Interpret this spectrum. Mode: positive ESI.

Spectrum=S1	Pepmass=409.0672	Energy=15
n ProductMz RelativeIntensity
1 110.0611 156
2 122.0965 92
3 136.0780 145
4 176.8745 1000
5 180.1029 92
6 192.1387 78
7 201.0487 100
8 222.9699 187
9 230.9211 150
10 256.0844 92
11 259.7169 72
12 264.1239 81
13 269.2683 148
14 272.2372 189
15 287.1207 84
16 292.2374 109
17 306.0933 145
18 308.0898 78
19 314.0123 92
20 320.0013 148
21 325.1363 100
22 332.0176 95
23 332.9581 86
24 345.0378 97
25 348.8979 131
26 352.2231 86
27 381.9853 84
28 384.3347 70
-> Ion formula probably C13H18KN6O5S+. Another ion of the same compound would help confirm this. Much of the strong signal is not assigned to this ion. Elutes at 10.1 min.

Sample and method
Instrument: Waters SYNAPT G2-S
